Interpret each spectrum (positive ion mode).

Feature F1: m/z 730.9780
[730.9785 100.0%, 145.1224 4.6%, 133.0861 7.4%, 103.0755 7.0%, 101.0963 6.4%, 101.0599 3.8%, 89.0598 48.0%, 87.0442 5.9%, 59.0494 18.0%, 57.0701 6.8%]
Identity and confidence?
Small ions: 89.0598 C4H9O2+, 87.0442 C4H7O2+, 59.0494 C3H7O+, 57.0701 C4H9+. Often a marker: 89.0598 (polyethylene glycol unit); isomers are possible. Retention 20.0 min.

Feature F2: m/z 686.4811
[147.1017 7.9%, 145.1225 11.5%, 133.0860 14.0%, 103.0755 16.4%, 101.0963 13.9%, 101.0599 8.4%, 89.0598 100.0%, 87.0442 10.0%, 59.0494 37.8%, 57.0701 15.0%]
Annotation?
Candidate ion formulas, none certain: C37H68NO10+, score 0.21. Small ions: 101.0599 C5H9O2+, 89.0598 C4H9O2+, 87.0442 C4H7O2+, 59.0494 C3H7O+, 57.0701 C4H9+. Often a marker: 89.0598 (polyethylene glycol unit); isomers are possible. Retention 20.0 min.

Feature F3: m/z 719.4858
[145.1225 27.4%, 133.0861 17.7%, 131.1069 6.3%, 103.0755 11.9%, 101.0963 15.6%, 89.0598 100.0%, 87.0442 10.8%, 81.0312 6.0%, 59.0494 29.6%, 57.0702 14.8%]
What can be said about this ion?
Candidate ion formulas, none certain: C38H72O10P+, score 0.62; C40H67N2O9+, score 0.10. Top candidate: [M+H]+ of C38H71O10P. Under C38H72O10P+: peaks explained: 145.1225 C8H17O2+, 131.1069 C7H15O2+, 103.0755 C5H11O2+, 101.0963 C6H13O+, 87.0442 C4H7O2+, 59.0494 C3H7O+, 57.0702 C4H9+. Retention 20.0 min.

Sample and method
Instrument: Q Exactive HF
This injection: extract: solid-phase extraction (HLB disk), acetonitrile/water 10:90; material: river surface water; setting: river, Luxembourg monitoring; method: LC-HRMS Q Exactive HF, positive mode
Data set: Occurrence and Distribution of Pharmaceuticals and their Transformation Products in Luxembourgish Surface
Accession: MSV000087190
